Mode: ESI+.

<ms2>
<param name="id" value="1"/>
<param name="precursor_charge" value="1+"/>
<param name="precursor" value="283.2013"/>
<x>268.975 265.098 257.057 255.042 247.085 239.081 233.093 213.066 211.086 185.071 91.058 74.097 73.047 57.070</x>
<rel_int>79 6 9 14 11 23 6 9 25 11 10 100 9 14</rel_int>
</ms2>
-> Fragments with one fitting formula: 74.097 C4H12N+, 57.070 C4H9+. Formula: undetermined. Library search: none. Eluted at 1.4 min.

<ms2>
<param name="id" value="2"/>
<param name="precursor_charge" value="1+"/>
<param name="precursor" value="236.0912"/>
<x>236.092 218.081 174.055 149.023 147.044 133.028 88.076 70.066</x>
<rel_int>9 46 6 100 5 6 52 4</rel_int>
<ion>"precursor" "C12H12NO3+ (H2O lost)" "C10H8NO2+ (C2H6O2 lost)" "C8H5O3+ (C4H9NO lost)" "C9H7O2+ (C3H7NO2 lost)" "C8H5O2+ (C4H9NO2 lost)" "C4H10NO+ (C8H4O3 lost)" "C4H8N+ (C8H6O4 lost)"</ion>
</ms2>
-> Tentatively 2-(morpholine-4-carbonyl)benzoic acid, O=C(O)c1ccccc1C(=O)N1CCOCC1 (C12H13NO4, [M+H]+). Class: Oxazinanes. (p = 0.68). Eluted at 1.5 min.
Structure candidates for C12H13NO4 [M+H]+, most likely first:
2-(morpholine-4-carbonyl)benzoic acid, O=C(O)c1ccccc1C(=O)N1CCOCC1, p=0.68
not listed, p=0.32

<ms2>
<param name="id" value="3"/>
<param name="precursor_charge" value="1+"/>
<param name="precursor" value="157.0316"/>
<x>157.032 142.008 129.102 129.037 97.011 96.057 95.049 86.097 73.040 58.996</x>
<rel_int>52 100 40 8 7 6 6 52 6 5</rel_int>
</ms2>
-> Fragments with one fitting formula: 95.049 C6H7O+. Formula: undetermined. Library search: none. Eluted at 1.3 min.

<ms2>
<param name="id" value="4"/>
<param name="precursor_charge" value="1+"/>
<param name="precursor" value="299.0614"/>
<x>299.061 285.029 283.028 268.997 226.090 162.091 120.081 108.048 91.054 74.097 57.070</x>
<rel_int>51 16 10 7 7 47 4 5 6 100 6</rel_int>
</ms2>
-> Fragments with one fitting formula: 91.054 C7H7+, 74.097 C4H12N+, 57.070 C4H9+. Formula: undetermined. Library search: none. Eluted at 1.3 min.

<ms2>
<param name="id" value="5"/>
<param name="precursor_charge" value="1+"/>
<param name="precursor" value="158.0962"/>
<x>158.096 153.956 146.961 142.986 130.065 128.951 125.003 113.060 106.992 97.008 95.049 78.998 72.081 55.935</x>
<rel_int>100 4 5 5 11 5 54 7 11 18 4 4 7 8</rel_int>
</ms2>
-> Precursor loses C2H4 to 130.065. Fragments with one fitting formula: 130.065 C9H8N+. Formula: undetermined. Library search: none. Eluted at 1.8 min.

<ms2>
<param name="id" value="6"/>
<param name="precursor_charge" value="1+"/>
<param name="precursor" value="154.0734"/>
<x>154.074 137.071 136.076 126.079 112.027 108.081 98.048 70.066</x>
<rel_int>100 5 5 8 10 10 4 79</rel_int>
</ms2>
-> Precursor loses CO to 126.079, C3H6 to 112.027. Fragments with one fitting formula: 137.071 C7H9N2O+, 108.081 C7H10N+. Formula: undetermined. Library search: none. Eluted at 1.6 min.

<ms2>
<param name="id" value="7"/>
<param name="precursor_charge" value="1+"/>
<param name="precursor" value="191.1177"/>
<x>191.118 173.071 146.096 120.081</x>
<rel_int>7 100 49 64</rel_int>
<ion>"precursor" "" "C10H12N+ (CH3NO lost)" "C8H10N+ (C3H5NO lost)"</ion>
</ms2>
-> Ion formula probably C11H15N2O+. This spectrum alone may not be enough to confirm it. (p = 0.84). Eluted at 1.2 min.

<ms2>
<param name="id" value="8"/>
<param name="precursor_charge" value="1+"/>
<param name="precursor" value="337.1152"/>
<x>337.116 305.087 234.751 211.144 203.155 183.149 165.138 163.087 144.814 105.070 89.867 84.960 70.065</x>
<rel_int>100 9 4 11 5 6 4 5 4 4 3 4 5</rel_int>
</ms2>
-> Ion formula C17H18N2NaO4+; adduct and structure open. This ion alone may not settle the call. Eluted at 1.7 min.

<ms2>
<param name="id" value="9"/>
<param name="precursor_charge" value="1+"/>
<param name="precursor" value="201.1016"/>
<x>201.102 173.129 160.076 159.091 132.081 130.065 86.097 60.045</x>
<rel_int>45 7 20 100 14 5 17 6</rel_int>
<ion>"precursor" "" "C10H10NO+ (C2H3N lost)" "C10H11N2+ (C2H2O lost)" "C9H10N+ (C3H3NO lost)" "C9H8N+ (C3H5NO lost)" "" "C2H6NO+ (C10H7N lost)"</ion>
</ms2>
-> Tentatively N-Acetylserotonin, CC(=O)NCCc1c[nH]c2ccc(O)cc12 (C12H14N2O2, [M+H-H2O]+). (p = 0.53). Eluted at 1.5 min.
Structure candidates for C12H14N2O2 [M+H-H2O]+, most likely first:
N-Acetylserotonin, CC(=O)NCCc1c[nH]c2ccc(O)cc12, p=0.53
not listed, p=0.47

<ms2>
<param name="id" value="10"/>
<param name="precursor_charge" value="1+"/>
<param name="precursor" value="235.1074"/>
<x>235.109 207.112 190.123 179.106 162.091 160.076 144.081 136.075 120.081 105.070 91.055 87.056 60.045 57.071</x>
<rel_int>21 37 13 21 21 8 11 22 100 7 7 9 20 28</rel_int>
<ion>"precursor" "C11H15N2O2+ (CO lost)" "" "C11H15O2+ (CN2O lost)" "C10H12NO+ (C2H3NO2 lost)" "C10H10NO+ (C2H5NO2 lost)" "C10H10N+ (C2H5NO3 lost)" "C8H10NO+ (C4H5NO2 lost)" "C8H10N+ (C4H5NO3 lost)" "C8H9+ (C4H6N2O3 lost)" "C7H7+ (C5H8N2O3 lost)" "C3H7N2O+ (C9H8O2 lost)" "C2H6NO+ (C10H9NO2 lost)" "C4H9+ (C8H6N2O3 lost)"</ion>
</ms2>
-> Likely formula C12H14N2O3 ([M+H]+, ion C12H15N2O3+). Class: Carboxylic acids and derivatives. (p = 0.84). Eluted at 1.4 min.
Structure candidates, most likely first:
CYCLO(-PHE-SER), O=C1NC(Cc2ccccc2)C(=O)NC1CO as [M+H]+, p=0.30
Ser-phe, NC(CO)C(=O)NC(Cc1ccccc1)C(=O)O as [M+H-H2O]+, p=0.10
not listed, p=0.60

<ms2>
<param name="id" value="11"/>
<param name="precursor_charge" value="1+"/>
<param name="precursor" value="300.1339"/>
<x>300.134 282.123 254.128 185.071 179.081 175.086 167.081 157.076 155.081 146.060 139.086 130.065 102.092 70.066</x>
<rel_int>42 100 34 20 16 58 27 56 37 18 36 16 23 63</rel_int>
<ion>"precursor" "C16H16N3O2+ (H2O lost)" "C15H16N3O+ (CH2O2 lost)" "C11H9N2O+ (C5H9NO2 lost)" "C9H11N2O2+ (C7H7NO lost)" "C10H11N2O+ (C6H7NO2 lost)" "C8H11N2O2+ (C8H7NO lost)" "C10H9N2+ (C6H9NO3 lost)" "C7H11N2O2+ (C9H7NO lost)" "C9H8NO+ (C7H10N2O2 lost)" "C7H11N2O+ (C9H7NO2 lost)" "C9H8N+ (C7H10N2O3 lost)" "C5H12NO+ (C11H6N2O2 lost)" "C4H8N+"</ion>
</ms2>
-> [M+H]+ of C16H17N3O3; a weak lead is O=C1C2CC3(O)c4ccccc4NC3N2C(=O)C2CCCN12 or something close to it. Class: Indoles and derivatives. (p = 0.52). Eluted at 1.6 min.
Structure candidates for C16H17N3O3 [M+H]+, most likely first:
O=C1C2CC3(O)c4ccccc4NC3N2C(=O)C2CCCN12, p=0.52
not listed, p=0.48

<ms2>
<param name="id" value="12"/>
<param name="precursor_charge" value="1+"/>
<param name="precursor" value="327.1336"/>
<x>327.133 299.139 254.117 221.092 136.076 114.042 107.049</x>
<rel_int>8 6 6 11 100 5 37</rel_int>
<ion>"precursor" "C17H19N2O3+ (CO lost)" "C16H16NO2+ (C2H3NO2 lost)" "C11H13N2O3+ (C7H6O lost)" "C8H10NO+ (C10H9NO3 lost)" "" "C7H7O+"</ion>
</ms2>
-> [M+H]+ of C18H18N2O4; probably O=C1NC(Cc2ccc(O)cc2)C(=O)NC1Cc1ccc(O)cc1 or a near isomer. Class: Carboxylic acids and derivatives. (p = 0.79). Eluted at 1.2 min.
Structure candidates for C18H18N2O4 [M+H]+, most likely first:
O=C1NC(Cc2ccc(O)cc2)C(=O)NC1Cc1ccc(O)cc1, p=0.79
not listed, p=0.21

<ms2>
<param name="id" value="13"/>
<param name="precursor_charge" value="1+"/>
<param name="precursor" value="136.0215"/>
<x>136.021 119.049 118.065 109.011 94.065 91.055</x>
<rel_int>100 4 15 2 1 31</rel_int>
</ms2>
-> Ion formula probably C7H6NS+. Eluted at 1.4 min.

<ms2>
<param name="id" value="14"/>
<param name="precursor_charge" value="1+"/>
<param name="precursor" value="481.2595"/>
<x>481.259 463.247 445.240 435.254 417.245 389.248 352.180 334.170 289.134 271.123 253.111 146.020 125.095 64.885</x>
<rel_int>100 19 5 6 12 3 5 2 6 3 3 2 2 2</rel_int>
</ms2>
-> Precursor loses CH2O2 to 435.254, CH2O2 + H2O to 417.245. Formula: undetermined. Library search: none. Eluted at 1.7 min.

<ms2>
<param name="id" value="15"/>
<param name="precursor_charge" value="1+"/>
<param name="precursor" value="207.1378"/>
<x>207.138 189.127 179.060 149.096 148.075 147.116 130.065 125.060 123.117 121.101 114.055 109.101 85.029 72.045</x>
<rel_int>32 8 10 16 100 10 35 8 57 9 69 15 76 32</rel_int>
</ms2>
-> Ion formula C13H19O2+; adduct and structure open. Some main peaks are unassigned, so the spectrum may be mixed. Eluted at 1.8 min.

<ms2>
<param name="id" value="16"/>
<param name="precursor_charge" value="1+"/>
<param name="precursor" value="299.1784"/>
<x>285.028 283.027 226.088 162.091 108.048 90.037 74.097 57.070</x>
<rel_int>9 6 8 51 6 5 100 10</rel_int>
<ion>"" "" "" "C10H12NO+ (C5H15NOS lost)" "C3H10NOS+ (C12H17NO lost)" "C3H8NS+" "C4H12N+" "C4H9+"</ion>
</ms2>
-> Likely formula C15H26N2O2S ([M+H]+, ion C15H27N2O2S+). (p = 0.76). Eluted at 1.2 min.

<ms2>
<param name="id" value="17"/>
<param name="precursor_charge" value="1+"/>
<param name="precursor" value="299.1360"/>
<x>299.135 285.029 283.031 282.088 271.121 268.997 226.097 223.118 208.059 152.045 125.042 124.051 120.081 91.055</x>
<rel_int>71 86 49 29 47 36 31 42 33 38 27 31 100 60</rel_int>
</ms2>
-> Ion formula C15H20N2NaO3+; adduct and structure open. This ion alone may not settle the call. Eluted at 1.5 min.

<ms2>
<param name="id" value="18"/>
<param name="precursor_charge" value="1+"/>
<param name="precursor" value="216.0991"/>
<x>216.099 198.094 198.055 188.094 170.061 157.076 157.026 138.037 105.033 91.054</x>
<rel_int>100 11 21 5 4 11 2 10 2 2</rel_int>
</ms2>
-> Ion formula C11H15NNaO2+; adduct and structure open. This ion alone may not settle the call. Eluted at 1.5 min.

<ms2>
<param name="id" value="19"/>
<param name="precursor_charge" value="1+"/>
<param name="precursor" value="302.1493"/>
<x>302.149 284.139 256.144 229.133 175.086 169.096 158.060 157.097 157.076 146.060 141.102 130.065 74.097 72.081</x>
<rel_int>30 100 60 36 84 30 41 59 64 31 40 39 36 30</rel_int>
<ion>"precursor" "C16H18N3O2+ (H2O lost)" "C15H18N3O+ (CH2O2 lost)" "C14H17N2O+ (C2H3NO2 lost)" "C10H11N2O+ (C6H9NO2 lost)" "C8H13N2O2+ (C8H7NO lost)" "C10H8NO+ (C6H12N2O2 lost)" "C7H13N2O2+ (C9H7NO lost)" "C10H9N2+ (C6H11NO3 lost)" "C9H8NO+ (C7H12N2O2 lost)" "C7H13N2O+ (C9H7NO2 lost)" "C9H8N+ (C7H12N2O3 lost)" "C4H12N+" "C4H10N+"</ion>
</ms2>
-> [M+H]+ of C16H19N3O3; a weak lead is CC(C)C1NC(=O)C2CC3(O)c4ccccc4NC3N2C1=O or something close to it. (p = 0.51). Eluted at 1.8 min.
Structure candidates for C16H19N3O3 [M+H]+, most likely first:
CC(C)C1NC(=O)C2CC3(O)c4ccccc4NC3N2C1=O, p=0.47
not listed, p=0.53

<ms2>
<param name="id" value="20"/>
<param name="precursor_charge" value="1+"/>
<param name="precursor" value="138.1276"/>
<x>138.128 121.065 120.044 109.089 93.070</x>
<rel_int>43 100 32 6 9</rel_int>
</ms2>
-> Ion formula probably C9H16N+. Possibly formed in the source. Some main peaks are unassigned, so the spectrum may be mixed. Eluted at 1.6 min.

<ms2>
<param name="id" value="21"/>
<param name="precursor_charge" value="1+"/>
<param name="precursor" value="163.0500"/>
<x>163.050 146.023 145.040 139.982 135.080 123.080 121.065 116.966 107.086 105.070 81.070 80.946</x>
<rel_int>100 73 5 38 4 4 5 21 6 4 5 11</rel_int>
<ion>"precursor" "" "C8H5N2O+ (H2O lost)" "" "" "" "" "" "" "" "" ""</ion>
</ms2>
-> Tentatively Benzoyleneurea, Oc1nc(O)c2ccccc2n1 (C8H6N2O2, [M+H]+). Class: Diazanaphthalenes. (p = 0.66). Eluted at 1.0 min.
Structure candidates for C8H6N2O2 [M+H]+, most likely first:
Benzoyleneurea, Oc1nc(O)c2ccccc2n1, p=0.66
not listed, p=0.34

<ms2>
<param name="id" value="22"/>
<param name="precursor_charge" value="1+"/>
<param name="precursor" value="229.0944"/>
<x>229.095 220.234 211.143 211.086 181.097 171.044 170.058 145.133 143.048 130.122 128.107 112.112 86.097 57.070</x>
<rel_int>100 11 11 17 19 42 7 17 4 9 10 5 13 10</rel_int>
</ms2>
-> Ion formula C11H14N2NaO2+; adduct and structure open. This ion alone may not settle the call. Eluted at 1.7 min.

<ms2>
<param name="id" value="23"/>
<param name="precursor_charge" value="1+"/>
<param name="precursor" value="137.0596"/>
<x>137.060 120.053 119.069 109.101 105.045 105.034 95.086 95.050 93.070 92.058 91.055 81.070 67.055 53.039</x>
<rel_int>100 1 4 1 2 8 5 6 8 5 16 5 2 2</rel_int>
<ion>"precursor" "" "" "" "" "C7H5O+ (CH4O lost)" "" "C6H7O+ (C2H2O lost)" "C7H9+ (CO2 lost)" "" "C7H7+ (CH2O2 lost)" "C6H9+ (C2O2 lost)" "C5H7+ (C3H2O2 lost)" "C4H5+ (C4H4O2 lost)"</ion>
</ms2>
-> Tentatively Methyl benzoate, COC(=O)c1ccccc1 (C8H8O2, [M+H]+). Class: Benzene and substituted derivatives. (p = 0.63). Eluted at 1.6 min.
Structure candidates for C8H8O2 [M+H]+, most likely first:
Methyl benzoate, COC(=O)c1ccccc1, p=0.63
not listed, p=0.37

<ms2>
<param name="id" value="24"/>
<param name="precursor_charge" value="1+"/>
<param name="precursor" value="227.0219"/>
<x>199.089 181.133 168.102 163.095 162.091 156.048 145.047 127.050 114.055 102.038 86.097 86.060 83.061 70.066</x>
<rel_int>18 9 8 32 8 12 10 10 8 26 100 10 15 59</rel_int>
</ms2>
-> Fragments with one fitting formula: 127.050 C5H7N2O2+, 83.061 C4H7N2+. Formula: undetermined. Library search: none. Eluted at 1.3 min.

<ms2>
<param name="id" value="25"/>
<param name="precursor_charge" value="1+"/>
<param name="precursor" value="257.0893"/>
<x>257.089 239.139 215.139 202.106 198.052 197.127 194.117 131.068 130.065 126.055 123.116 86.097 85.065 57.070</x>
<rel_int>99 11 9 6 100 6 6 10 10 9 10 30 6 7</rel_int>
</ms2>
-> Fragments with one fitting formula: 130.065 C9H8N+, 126.055 C6H8NO2+, 86.097 C5H12N+, 85.065 C5H9O+. Formula: undetermined. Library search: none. Eluted at 1.7 min.

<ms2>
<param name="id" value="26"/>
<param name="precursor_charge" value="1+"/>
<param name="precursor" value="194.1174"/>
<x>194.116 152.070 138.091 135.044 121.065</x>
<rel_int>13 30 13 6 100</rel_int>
<ion>"precursor" "C8H10NO2+ (C3H6 lost)" "C8H12NO+ (C3H4O lost)" "C8H7O2+ (C3H9N lost)" "C8H9O+ (C3H7NO lost)"</ion>
</ms2>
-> Likely formula C11H15NO2 ([M+H]+, ion C11H16NO2+). Class: Phenols. (p = 0.84). Eluted at 1.4 min.
Structure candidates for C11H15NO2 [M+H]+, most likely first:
N-[2-(4-hydroxyphenyl)ethyl]propanamide, CCC(=O)NCCc1ccc(O)cc1, p=0.13
not listed, p=0.87

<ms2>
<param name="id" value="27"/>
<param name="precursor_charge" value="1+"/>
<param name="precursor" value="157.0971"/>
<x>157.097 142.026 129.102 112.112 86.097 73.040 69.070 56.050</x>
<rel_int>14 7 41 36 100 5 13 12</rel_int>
<ion>"precursor" "" "C6H13N2O+ (CO lost)" "" "C5H12N+ (C2HNO2 lost)" "C2H5N2O+ (C5H8O lost)" "C5H9+ (C2H4N2O2 lost)" "C3H6N+ (C4H7NO2 lost)"</ion>
</ms2>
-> Likely formula C7H12N2O2 ([M+H]+, ion C7H13N2O2+). (p = 0.71). Eluted at 1.1 min.
Structure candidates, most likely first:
5-isobutylhydantoin, CC(C)CC1NC(=O)NC1=O as [M+H]+, p=0.13
5-butan-2-ylimidazolidine-2,4-dione, CCC(C)C1NC(=O)NC1=O as [M+H]+, p=0.05
CC(C)CC(NC(N)=O)C(=O)O as [M+H-H2O]+, p=0.04
not listed, p=0.78

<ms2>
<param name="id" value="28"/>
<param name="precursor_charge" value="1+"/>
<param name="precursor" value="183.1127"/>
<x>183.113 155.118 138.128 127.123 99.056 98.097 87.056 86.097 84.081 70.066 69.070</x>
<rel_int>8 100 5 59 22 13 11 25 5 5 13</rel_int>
<ion>"precursor" "C8H15N2O+ (CO lost)" "" "C7H15N2+ (C2O2 lost)" "C4H7N2O+ (C5H8O lost)" "C6H12N+ (C3H3NO2 lost)" "C3H7N2O+ (C6H8O lost)" "C5H12N+ (C4H3NO2 lost)" "C5H10N+ (C4H5NO2 lost)" "C4H8N+ (C5H7NO2 lost)" "C5H9+ (C4H6N2O2 lost)"</ion>
</ms2>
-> Ion formula probably C9H15N2O2+. (p = 0.76). Eluted at 1.4 min.

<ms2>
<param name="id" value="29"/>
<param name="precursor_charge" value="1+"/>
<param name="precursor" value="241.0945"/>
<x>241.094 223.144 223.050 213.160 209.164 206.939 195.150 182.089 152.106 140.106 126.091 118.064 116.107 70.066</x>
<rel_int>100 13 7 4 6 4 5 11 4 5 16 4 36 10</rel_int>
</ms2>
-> Ion formula C12H14N2NaO2+; adduct and structure open. This ion alone may not settle the call. Eluted at 1.5 min.

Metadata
Species: Streptomyces sp.
Acquired on: Q Exactive HF
Study: Tuebingen Natural Product discover Class
Repository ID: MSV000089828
